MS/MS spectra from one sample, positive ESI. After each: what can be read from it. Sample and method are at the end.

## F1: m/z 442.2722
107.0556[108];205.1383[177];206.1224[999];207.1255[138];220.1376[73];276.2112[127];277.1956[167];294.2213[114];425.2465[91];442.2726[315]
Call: Best ion formula, uncertain: C25H36N3O4+. A better scan would help confirm this. Some main peaks are unassigned, so the spectrum may be mixed. Retention 3.4 min.

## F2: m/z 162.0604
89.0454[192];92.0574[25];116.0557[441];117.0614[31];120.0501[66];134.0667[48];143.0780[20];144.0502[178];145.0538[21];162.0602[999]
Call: Losses from the precursor: H2O to 144.0502, CO to 134.0667, C2H2O to 120.0501, CH2O2 to 116.0557. Best ion formula, uncertain: C6H12NO2S+. A better scan would help confirm this. Retention 3.4 min.

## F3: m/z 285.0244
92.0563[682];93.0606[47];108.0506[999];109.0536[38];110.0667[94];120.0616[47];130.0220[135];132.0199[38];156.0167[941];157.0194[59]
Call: Best ion formula, uncertain: C10H10ClN4O2S+. A better scan would help confirm this. Some main peaks are unassigned, so the spectrum may be mixed. Retention 3.4 min.

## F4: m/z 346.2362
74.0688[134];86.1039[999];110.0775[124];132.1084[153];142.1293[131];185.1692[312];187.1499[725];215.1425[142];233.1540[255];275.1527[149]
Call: C16H32N3O5+; most likely C16H31N3O5 as [M+H]+. No structure assigned. Some main peaks are unassigned, so the spectrum may be mixed. Retention 3.4 min.

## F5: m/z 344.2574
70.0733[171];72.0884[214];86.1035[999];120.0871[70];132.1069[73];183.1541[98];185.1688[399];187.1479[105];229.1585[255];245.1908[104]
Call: Best ion formula, uncertain: C17H34N3O4+. A better scan would help confirm this. Some main peaks are unassigned, so the spectrum may be mixed. Retention 3.4 min.

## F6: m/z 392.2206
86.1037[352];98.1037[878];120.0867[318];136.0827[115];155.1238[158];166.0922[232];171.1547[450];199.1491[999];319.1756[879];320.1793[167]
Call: Best ion formula, uncertain: C20H30N3O5+. A better scan would help confirm this. Retention 3.5 min.

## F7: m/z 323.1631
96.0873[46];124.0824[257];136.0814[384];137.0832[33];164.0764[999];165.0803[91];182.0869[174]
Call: Best ion formula, uncertain: C16H23N2O5+. Some main peaks are unassigned, so the spectrum may be mixed. Retention 3.5 min.

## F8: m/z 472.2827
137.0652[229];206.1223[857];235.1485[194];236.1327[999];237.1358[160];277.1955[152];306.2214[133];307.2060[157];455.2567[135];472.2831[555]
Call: Losses from the precursor: NH3 to 455.2567. Best ion formula, uncertain: C26H38N3O5+. (p = 0.64). Retention 3.5 min.
Structure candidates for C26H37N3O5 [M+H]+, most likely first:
- 0.07 COc1cc(CCC(=O)NCCCN(CCCCN)C(=O)CCc2ccc(O)cc2)ccc1O (in silico)
- 0.03 COc1cc(CCC(=O)NCCCCNCCCNC(=O)CCc2ccc(O)cc2)ccc1O (in silico)
- 0.90 none of these

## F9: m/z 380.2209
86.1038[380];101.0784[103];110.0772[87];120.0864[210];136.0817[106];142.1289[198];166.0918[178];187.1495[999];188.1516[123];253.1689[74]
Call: C19H30N3O5+; most likely C19H29N3O5 as [M+H]+. No structure assigned. Retention 3.5 min.

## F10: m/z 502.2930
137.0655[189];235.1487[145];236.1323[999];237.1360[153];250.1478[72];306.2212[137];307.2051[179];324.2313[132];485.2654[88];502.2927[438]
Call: Main product ions: 485.2654 C27H37N2O6+, 235.1487 C18H19+. Best ion formula, uncertain: C27H40N3O6+. (p = 0.60). Retention 3.5 min.
Structure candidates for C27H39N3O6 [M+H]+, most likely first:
- 0.09 COc1cc(CCC(=O)NCCCN(CCCCN)C(=O)CCc2ccc(O)c(OC)c2)ccc1O (in silico)
- 0.04 COc1cc(CCC(=O)NCCCCNCCCNC(=O)CCc2ccc(O)c(OC)c2)ccc1O (in silico)
- 0.87 none of these

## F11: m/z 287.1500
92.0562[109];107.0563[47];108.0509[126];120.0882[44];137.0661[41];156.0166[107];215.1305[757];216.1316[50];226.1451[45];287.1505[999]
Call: C12H24NaO6+; most likely C12H24O6 as [M+Na]+. No structure assigned. Class: Carboxylic acids and derivatives. A better scan would help confirm this. (p = 0.83). Retention 3.5 min.
Structure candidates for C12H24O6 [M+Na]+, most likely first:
- 0.39 3-[2-[2-(2-propoxyethoxy)ethoxy]ethoxy]propanoic acid, CCCOCCOCCOCCOCCC(=O)O
- 0.61 none of these

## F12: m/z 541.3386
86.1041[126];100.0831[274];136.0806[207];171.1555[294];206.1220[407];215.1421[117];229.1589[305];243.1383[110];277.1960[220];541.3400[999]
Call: Best ion formula, uncertain: C30H45N4O5+. A better scan would help confirm this. Retention 3.5 min.

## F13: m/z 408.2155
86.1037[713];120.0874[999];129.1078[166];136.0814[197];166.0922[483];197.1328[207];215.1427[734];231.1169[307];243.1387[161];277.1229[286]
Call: Ion formula C20H30N3O6+; adduct and structure open. A better scan would help confirm this. Retention 3.6 min.

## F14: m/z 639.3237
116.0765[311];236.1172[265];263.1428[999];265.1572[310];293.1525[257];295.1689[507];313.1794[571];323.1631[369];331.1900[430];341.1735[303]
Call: Fragments: 341.1735 C16H25N2O6+, 323.1631 C16H23N2O5+, 293.1525 C15H21N2O4+, 265.1572 C14H21N2O3+. Best ion formula, uncertain: C30H47N4O11+. (p = 0.64). Retention 3.6 min.
Structure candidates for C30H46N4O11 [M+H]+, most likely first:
- 0.14 CC(C)CC(NC(=O)C(NCC(=O)C(O)C(O)C(O)CO)C(C)O)C(=O)NC(Cc1ccccc1)C(=O)N1CCCC1C(=O)O (in silico)
- 0.86 none of these

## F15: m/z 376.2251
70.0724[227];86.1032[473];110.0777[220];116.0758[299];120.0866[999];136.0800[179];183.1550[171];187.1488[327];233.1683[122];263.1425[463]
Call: Ion formula C20H30N3O4+; adduct and structure open. Some main peaks are unassigned, so the spectrum may be mixed. Retention 3.6 min.

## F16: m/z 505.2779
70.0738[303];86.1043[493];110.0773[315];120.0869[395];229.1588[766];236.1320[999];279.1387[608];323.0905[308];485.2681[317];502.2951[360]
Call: Best ion formula, uncertain: C24H45N2O5S2+. The call may need more than this one scan. (p = 0.65). Retention 3.6 min.

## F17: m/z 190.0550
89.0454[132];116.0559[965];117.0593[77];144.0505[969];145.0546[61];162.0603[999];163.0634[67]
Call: Likely metal adduct ion. (p = 0.68). Retention 3.6 min.

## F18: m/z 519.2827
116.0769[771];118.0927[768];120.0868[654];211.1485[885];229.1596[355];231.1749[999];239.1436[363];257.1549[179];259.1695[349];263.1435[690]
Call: C26H39N4O7+; most likely C26H38N4O7 as [M+H]+. No structure assigned. Class: Carboxylic acids and derivatives. A better scan would help confirm this. (p = 0.85). Retention 3.7 min.

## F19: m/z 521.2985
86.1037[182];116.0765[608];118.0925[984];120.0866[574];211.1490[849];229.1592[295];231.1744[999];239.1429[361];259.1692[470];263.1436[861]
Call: Best ion formula, uncertain: C26H41N4O7+. (p = 0.51). Retention 3.7 min.

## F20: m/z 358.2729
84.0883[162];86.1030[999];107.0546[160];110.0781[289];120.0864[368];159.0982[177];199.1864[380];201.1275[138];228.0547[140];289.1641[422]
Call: Best ion formula, uncertain: C18H36N3O4+. A better scan would help confirm this. Some main peaks are unassigned, so the spectrum may be mixed. Retention 3.7 min.

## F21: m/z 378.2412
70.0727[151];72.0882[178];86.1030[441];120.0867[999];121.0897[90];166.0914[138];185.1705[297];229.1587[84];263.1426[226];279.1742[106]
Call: Best ion formula, uncertain: C20H32N3O4+. Some main peaks are unassigned, so the spectrum may be mixed. Retention 3.7 min.

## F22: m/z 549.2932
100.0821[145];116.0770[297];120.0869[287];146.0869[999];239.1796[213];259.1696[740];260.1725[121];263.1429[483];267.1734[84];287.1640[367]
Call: Best ion formula, uncertain: C27H41N4O8+. Retention 3.8 min.

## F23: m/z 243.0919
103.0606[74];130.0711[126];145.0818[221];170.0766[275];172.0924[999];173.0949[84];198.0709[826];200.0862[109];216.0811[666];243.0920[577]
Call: Losses from the precursor: HCN to 216.0811, HNCO to 200.0862, CH3NO to 198.0709. Candidate ion formulas, none certain: C9H15N4O2S+ (score 0.76, explains 73%). Top candidate: [M+H]+ of C9H14N4O2S. Retention 3.8 min.

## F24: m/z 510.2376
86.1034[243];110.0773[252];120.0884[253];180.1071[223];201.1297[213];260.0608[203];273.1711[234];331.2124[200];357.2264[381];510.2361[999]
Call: Not annotated. Retention 3.9 min.

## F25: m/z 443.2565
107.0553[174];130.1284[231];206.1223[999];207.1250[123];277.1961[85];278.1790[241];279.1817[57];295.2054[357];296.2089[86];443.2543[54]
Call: Best ion formula, uncertain: C25H35N2O5+. A better scan would help confirm this. Some main peaks are unassigned, so the spectrum may be mixed. Retention 3.9 min.

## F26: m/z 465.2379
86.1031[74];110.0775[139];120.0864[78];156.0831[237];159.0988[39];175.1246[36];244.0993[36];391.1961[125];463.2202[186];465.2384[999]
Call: Best ion formula, uncertain: C25H34N2NaO5+. Another ion of the same compound would help confirm this. Retention 3.9 min.

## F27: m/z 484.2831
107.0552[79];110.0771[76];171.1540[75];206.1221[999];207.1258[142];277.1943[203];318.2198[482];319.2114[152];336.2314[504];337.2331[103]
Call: Ion formula C27H38N3O5+; adduct and structure open. A better scan would help confirm this. (p = 0.91). Retention 3.9 min.

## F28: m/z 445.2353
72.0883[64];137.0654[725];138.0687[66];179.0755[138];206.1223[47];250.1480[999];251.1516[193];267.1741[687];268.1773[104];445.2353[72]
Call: [M+H]+ of C24H32N2O6; best candidate, uncertain: JBIR-94, COc1cc(CCC(=O)NCCCCNC(=O)CCc2ccc(O)c(OC)c2)ccc1O. Class: Phenols. (p = 0.61). Retention 4.0 min.
Structure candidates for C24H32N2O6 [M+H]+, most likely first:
- 0.61 JBIR-94, COc1cc(CCC(=O)NCCCCNC(=O)CCc2ccc(O)c(OC)c2)ccc1O
- 0.03 COc1ccc(CCC(=O)NCCCCNC(=O)CCc2ccc(OC)c(O)c2)cc1O (in silico)
- 0.36 none of these

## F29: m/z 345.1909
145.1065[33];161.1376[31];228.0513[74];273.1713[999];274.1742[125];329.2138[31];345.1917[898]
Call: Best ion formula, uncertain: C21H29O2S+. A better scan would help confirm this. (p = 0.70). Retention 4.0 min.
Structure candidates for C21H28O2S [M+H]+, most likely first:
- 0.25 CC(=O)C1CCC2C3CC4SCC5(CCC(=O)C=C45)C3CCC12C
- 0.05 CC(=O)C1CCC2C3CC4=C5CC(=O)CCC5(CS4)C3CCC12C
- 0.70 none of these

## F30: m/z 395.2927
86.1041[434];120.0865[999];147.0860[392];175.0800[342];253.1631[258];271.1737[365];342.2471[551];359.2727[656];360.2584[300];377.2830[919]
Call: Losses from the precursor: H2O to 377.2830, H2O + NH3 to 360.2584, 2 H2O to 359.2727. Fragment formulas: 377.2830 C22H37N2O3+, 359.2727 C22H35N2O2+. C22H39N2O4+; most likely C22H38N2O4 as [M+H]+. No structure assigned. Some main peaks are unassigned, so the spectrum may be mixed. Retention 4.0 min.

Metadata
Sample origin: Mus musculus
Instrument: impact
Preparation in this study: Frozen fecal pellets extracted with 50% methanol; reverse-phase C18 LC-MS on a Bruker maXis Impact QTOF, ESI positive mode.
Sample metadata: treatment: Trypanosoma cruzi infection (CL+Luc); material: feces; time: day 7 post-infection; latitude and longitude as deposited: 32.84 N, 117.26 W; extract: 50% methanol; method: LC-MS C18 positive ESI, maXis Impact; health: Chagas disease (infected); infection phase: post
